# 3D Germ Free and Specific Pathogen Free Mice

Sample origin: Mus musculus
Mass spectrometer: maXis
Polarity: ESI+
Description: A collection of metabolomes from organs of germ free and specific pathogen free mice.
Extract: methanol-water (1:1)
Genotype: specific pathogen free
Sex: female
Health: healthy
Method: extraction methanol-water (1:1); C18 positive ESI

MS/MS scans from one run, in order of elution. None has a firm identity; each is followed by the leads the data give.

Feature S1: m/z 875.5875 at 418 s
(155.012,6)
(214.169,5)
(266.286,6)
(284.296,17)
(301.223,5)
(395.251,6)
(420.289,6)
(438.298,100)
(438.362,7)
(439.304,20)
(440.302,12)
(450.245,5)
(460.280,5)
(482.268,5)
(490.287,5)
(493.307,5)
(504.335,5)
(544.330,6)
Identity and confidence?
Tentatively the lipid LPE O-16:1 (C21H44NO6P, [2M+H]+). Another ion of the same compound would help confirm this.
Peak assignments: 284.296 = C18H38NO+; 440.302 = C24H42NO6+

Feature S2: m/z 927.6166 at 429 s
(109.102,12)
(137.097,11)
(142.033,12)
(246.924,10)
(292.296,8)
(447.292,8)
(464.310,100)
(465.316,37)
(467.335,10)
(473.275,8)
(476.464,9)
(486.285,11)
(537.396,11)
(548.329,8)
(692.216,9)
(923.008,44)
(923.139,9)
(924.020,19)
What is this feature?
Ion formula probably C46H93N2O12P2+. Another ion of the same compound would help confirm this.
Peak assignments: 109.102 = C8H13+; 537.396 = C27H59N2O4P2+; 548.329 = C27H52NO6P2+

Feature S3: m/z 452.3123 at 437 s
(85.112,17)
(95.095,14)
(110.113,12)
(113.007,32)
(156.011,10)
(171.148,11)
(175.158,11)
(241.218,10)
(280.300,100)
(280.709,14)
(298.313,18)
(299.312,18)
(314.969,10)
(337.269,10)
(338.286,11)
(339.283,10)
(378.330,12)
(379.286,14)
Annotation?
Ion formula probably C22H47NO6P+. A better scan would help confirm this.

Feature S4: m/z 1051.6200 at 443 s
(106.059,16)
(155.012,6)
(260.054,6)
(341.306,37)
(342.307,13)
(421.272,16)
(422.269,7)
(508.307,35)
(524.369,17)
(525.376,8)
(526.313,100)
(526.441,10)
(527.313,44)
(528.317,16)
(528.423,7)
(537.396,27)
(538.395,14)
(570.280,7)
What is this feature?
Ion formula probably C48H97N2O18P2+. Some main peaks are unassigned, so the spectrum may be mixed.

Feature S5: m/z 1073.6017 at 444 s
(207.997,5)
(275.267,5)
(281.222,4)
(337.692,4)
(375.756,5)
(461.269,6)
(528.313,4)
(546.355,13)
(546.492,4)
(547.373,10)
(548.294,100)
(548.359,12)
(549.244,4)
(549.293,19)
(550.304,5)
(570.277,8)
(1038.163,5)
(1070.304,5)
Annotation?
Ion formula probably C48H96N2NaO18P2+. A better scan would help confirm this. Some main peaks are unassigned, so the spectrum may be mixed.

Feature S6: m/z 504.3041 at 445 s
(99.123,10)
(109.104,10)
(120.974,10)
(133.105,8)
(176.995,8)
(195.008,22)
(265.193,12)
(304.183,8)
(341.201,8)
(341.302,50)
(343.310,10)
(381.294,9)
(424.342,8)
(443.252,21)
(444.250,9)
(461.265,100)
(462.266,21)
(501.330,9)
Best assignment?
Likely the lipid LPE 18:0 (C23H48NO7P, [M+Na]+).
Peak assignments: 443.252 = C21H41NaO6P+ (loss of C2H7NO); 444.250 = C20H40NNaO6P+ (loss of C3H8O); 461.265 = C21H43NaO7P+ (loss of C2H5N)

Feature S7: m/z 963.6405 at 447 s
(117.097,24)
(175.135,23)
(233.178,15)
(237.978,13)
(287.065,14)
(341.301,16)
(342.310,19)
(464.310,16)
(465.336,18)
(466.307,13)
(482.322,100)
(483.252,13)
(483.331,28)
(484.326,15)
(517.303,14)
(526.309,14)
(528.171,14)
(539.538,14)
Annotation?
Ion formula probably C46H97N2O14P2+. A better scan would help confirm this.
Peak assignments: 539.538 = C35H71O3+

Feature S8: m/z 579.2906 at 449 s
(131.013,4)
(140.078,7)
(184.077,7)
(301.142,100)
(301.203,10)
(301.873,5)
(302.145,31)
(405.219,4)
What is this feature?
Ion formula probably C32H44NaO8+. A better scan would help confirm this.
Peak assignments: 301.203 = C16H29O5+; 405.219 = C30H29O+

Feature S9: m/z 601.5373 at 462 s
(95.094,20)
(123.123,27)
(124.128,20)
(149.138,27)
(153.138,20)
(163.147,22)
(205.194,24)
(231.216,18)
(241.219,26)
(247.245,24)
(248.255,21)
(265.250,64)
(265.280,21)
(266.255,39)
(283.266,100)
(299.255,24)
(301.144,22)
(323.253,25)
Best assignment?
Ion formula probably C36H73O6+. Another ion of the same compound would help confirm this. Some main peaks are unassigned, so the spectrum may be mixed.

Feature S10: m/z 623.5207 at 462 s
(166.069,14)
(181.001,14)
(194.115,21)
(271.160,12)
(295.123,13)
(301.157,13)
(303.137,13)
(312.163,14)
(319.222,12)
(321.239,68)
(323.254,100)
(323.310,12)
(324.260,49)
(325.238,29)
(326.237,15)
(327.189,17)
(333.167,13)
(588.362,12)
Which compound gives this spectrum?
Composition C36H72NaO6+; not identified further. A better scan would help confirm this.

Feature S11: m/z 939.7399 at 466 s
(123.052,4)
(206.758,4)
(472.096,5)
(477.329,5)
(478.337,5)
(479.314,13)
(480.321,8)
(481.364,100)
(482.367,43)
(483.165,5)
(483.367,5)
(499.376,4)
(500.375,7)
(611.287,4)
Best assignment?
Ion formula probably C60H100NaO6+. Another ion of the same compound would help confirm this.
Peak assignments: 481.364 = C30H50NaO3+

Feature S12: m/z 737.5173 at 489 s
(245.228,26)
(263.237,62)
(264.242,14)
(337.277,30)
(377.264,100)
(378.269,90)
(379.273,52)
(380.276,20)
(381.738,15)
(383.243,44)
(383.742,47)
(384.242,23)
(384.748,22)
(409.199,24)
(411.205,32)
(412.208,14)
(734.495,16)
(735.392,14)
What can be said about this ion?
Ion formula probably C39H75N2NaO7P+. Another ion of the same compound would help confirm this.

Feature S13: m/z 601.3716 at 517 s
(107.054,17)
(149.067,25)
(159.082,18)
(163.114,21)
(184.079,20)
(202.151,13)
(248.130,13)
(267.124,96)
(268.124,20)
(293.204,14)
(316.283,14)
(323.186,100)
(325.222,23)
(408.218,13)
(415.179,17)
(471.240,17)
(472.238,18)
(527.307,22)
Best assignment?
Ion formula probably C35H53O8+. A better scan would help confirm this.

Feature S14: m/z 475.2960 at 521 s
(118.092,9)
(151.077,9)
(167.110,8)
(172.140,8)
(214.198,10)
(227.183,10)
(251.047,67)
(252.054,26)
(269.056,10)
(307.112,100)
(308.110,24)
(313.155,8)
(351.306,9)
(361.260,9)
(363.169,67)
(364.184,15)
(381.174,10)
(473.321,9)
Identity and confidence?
C28H44O4P+; most likely C28H43O4P as [M+H]+. No structure assigned.

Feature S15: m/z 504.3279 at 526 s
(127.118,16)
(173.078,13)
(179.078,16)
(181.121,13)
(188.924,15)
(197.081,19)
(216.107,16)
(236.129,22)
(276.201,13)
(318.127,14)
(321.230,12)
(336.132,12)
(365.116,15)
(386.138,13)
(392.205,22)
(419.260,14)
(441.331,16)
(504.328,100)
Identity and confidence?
Ion formula probably C27H47NNaO6+. A better scan would help confirm this.

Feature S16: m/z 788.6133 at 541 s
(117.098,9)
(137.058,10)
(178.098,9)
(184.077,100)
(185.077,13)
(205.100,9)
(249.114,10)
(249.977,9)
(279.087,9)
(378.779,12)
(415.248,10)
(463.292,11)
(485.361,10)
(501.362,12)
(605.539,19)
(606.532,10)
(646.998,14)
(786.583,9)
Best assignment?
Ion formula probably C44H87NO8P+.

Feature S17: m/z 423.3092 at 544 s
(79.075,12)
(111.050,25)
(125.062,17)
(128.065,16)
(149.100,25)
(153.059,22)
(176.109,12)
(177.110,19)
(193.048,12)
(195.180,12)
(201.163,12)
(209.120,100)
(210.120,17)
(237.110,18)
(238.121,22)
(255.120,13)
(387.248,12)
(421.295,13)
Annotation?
Composition C25H43O5+; not identified further. A better scan would help confirm this. Some main peaks are unassigned, so the spectrum may be mixed.

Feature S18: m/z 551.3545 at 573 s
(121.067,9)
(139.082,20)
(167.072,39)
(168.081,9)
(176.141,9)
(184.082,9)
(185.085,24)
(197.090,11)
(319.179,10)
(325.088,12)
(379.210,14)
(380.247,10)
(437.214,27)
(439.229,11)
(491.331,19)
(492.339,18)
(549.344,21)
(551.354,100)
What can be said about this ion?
Composition C29H52NaO8+; not identified further. A better scan would help confirm this.

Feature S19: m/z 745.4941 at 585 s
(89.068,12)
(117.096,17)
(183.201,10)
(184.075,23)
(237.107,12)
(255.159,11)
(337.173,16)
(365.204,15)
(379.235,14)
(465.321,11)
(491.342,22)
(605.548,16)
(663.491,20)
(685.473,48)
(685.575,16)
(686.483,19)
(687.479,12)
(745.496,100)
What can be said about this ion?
Mass differences fit C2H4O2 to 685.473.

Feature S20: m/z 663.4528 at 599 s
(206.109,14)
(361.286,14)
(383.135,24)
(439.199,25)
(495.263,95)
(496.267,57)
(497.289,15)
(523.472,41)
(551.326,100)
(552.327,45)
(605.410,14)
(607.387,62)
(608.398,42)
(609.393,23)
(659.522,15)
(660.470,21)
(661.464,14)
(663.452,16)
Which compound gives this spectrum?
Tentatively Tris(2,4-di-tert-butylphenyl)phosphate, CC(C)(C)c1ccc(OP(=O)(Oc2ccc(C(C)(C)C)cc2C(C)(C)C)Oc2ccc(C(C)(C)C)cc2C(C)(C)C)c(C(C)(C)C)c1 (C42H63O4P, [M+H]+).

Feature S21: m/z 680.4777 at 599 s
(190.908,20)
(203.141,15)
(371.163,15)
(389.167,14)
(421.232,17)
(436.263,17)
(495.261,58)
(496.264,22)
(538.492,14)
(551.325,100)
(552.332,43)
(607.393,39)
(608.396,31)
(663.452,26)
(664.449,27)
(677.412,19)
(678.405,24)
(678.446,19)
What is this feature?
Ion formula probably C42H67NO4P+.

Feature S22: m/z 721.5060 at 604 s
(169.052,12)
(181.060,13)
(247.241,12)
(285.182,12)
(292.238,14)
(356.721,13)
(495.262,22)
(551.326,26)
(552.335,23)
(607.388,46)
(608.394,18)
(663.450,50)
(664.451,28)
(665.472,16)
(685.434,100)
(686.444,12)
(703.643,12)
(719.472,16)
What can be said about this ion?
Ion formula probably C44H70N2O4P+. Another ion of the same compound would help confirm this.

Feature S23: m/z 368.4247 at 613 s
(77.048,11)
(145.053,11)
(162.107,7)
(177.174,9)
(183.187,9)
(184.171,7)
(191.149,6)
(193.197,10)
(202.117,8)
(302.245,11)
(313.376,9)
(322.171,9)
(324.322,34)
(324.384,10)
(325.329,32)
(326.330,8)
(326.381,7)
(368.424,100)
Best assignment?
Ion formula probably C25H54N+. A better scan would help confirm this.

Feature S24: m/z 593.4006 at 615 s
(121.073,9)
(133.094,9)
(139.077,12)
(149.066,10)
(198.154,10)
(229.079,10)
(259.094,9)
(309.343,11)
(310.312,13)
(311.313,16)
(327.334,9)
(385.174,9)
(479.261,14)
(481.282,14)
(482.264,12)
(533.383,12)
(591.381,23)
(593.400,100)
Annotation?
Ion formula probably C32H58NaO8+. A better scan would help confirm this.

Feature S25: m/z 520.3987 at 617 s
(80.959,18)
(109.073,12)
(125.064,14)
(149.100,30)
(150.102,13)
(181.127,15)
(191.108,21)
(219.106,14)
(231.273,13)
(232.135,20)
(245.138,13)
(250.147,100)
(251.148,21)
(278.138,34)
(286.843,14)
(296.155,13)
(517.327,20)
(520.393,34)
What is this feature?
Ion formula probably C31H54NO5+. A better scan would help confirm this. Some main peaks are unassigned, so the spectrum may be mixed.
